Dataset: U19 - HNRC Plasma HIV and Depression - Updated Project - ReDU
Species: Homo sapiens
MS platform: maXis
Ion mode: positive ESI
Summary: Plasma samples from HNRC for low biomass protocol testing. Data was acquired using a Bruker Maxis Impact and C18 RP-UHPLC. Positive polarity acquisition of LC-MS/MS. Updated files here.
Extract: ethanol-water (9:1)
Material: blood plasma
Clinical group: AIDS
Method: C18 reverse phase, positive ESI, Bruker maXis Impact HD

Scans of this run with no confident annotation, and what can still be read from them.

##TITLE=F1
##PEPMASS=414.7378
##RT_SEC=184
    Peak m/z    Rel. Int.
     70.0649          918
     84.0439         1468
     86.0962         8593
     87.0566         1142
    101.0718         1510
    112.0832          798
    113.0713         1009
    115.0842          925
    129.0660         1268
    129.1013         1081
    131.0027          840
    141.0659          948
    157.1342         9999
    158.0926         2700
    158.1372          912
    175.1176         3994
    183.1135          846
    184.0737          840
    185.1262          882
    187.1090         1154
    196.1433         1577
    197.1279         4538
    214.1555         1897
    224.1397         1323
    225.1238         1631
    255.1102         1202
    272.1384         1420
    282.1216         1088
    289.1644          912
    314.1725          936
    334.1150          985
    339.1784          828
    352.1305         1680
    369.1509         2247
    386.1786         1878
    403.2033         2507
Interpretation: Small ions: 158.0926 C6H12N3O2+, 157.1342 C8H17N2O+, 141.0659 C6H9N2O2+, 129.0660 C5H9N2O2+, 113.0713 C5H9N2O+, 86.0962 C5H12N+, 84.0439 C4H6NO+, 70.0649 C4H8N+. Formula: undetermined. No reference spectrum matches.

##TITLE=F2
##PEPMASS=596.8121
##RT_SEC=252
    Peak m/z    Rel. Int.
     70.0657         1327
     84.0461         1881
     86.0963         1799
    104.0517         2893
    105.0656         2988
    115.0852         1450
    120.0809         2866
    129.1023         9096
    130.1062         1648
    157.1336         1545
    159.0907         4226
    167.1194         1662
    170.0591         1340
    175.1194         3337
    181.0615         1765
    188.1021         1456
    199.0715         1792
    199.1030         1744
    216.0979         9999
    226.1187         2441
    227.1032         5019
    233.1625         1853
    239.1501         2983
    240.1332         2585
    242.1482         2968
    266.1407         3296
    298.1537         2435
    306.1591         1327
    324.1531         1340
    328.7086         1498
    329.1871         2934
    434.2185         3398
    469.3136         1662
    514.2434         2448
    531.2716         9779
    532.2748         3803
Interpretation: Small ions: 157.1336 C8H17N2O+, 129.1023 C6H13N2O+, 120.0809 C8H10N+, 105.0656 C3H9N2O2+, 86.0963 C5H12N+, 70.0657 C4H8N+. Often a marker: 120.0809 (phenylalanine immonium), 86.0963 (leucine or isoleucine immonium); isomers are possible. Formula: undetermined. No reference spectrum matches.

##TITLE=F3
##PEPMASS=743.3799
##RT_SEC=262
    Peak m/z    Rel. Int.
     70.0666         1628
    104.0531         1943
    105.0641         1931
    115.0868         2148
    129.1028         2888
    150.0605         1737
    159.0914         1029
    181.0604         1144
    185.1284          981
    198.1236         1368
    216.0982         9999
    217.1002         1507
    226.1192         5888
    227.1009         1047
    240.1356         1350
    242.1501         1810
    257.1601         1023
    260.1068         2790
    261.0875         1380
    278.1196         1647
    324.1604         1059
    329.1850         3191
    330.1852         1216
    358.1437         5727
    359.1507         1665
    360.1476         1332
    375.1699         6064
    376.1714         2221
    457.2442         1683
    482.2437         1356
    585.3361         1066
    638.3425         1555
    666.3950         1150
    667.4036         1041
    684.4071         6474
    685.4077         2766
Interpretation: Small ions: 159.0914 C10H11N2+, 129.1028 C6H13N2O+, 115.0868 C5H11N2O+. Formula: undetermined. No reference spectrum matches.

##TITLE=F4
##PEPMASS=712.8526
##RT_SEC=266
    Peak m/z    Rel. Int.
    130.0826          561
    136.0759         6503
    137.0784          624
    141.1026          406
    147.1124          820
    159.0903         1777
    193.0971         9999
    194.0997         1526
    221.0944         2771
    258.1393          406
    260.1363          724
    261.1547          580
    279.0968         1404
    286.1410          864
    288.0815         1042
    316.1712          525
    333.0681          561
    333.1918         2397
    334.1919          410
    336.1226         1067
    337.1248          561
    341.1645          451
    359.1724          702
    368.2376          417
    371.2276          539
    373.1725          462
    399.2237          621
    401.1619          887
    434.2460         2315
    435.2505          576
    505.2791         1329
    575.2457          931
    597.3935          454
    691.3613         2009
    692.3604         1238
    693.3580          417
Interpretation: Small ions: 147.1124 C6H15N2O2+, 136.0759 C8H10NO+. Often a marker: 136.0759 (tyrosine immonium); isomers are possible. Formula: undetermined. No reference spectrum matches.

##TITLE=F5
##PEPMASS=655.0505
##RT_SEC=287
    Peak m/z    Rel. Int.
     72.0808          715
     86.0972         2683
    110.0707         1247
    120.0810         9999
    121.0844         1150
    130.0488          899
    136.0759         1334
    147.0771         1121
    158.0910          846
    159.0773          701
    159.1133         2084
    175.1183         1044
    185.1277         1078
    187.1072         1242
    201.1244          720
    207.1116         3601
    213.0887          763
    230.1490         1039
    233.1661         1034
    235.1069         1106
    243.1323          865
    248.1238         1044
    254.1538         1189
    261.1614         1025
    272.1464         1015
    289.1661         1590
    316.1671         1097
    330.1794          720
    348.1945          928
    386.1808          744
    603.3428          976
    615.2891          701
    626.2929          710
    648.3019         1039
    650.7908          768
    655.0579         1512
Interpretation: Small ions: 159.1133 C7H15N2O2+, 147.0771 C5H11N2O3+, 136.0759 C8H10NO+, 120.0810 C8H10N+, 110.0707 C5H8N3+, 72.0808 C4H10N+. Often a marker: 120.0810 (phenylalanine immonium); isomers are possible. Formula: undetermined. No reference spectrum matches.

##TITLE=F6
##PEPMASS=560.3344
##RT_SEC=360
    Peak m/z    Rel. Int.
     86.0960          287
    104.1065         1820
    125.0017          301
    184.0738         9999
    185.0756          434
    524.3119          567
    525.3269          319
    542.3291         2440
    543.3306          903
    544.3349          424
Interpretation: Ion C28H51NO8P+, likely [M+H]+ of C28H50NO8P; structure open. Likely class: Glycerophospholipids. Estimated probability 0.99.
Fragment ions: m/z 104.1065 C5H14NO+; m/z 184.0738 C5H15NO4P+; m/z 524.3119 C28H47NO6P+ (2 H2O lost)

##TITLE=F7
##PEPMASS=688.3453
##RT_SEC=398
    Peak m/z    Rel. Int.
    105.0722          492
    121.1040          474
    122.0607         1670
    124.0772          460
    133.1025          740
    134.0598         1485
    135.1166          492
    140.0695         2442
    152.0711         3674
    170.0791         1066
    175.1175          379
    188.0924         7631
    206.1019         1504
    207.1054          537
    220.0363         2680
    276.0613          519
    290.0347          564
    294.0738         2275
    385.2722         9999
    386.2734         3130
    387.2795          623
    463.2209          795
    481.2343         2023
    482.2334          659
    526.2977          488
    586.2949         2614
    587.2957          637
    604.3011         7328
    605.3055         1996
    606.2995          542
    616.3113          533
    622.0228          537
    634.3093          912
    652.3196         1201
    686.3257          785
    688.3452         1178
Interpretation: [M+H]+ of C33H54NO12P; a weak lead is CCC=CCC=CCC=CCC=CCC=CCC=CCCC(=O)OC(CO)COP(=O)(O)OCCNCC1(O)OCC(O)C(O)C1O or something close to it. Estimated probability 0.51.
Ranked candidates for C33H54NO12P [M+H]+: CCC=CCC=CCC=CCC=CCC=CCC=CCCC(=O)OC(CO)COP(=O)(O)OCCNCC1(O)OCC(O)C(O)C1O 37%; CCC=CCC=CCC=CCC=CCC=CCC=CCCC(=O)OCC(O)COP(=O)(O)OCCNCC1(O)OCC(O)C(O)C1O 33%; something else 30%
Fragment ions: m/z 122.0607 C7H8NO+; m/z 134.0598 C8H8NO+; m/z 135.1166 C10H15+; m/z 152.0711 C8H10NO2+; m/z 188.0924 C8H14NO4+; m/z 206.1019 C8H16NO5+; m/z 220.0363 C7H11NO5P+; m/z 294.0738 C10H17NO7P+; m/z 385.2722 C18H42O6P+; m/z 481.2343 C25H38O7P+; m/z 586.2949 C32H45NO7P+; m/z 604.3011 C29H49O11P+•; m/z 688.3452 precursor

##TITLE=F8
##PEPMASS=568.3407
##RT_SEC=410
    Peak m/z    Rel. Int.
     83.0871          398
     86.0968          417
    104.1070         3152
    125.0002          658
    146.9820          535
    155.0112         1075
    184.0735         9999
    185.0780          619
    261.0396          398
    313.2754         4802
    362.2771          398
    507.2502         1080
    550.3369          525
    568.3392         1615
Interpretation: Probably LPC 22:6, C30H50NO7P, as [M+H]+. Estimated probability 0.80.
Fragment ions: m/z 86.0968 C5H12N+; m/z 104.1070 C5H14NO+; m/z 125.0002 C2H6O4P+; m/z 155.0112 C3H8O5P+; m/z 184.0735 C5H15NO4P+; m/z 313.2754 C22H35N+•; m/z 568.3392 precursor

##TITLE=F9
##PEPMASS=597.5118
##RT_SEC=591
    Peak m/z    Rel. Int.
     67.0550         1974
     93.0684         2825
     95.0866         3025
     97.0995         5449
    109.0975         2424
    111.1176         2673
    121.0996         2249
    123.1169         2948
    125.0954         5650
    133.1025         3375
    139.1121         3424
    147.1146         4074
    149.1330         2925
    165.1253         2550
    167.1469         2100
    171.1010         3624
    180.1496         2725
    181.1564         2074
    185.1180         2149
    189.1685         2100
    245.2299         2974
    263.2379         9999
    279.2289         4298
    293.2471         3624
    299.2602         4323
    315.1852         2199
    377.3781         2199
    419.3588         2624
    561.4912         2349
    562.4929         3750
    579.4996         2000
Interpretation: Ion formula probably C36H69O6+. This scan alone may not settle the call.
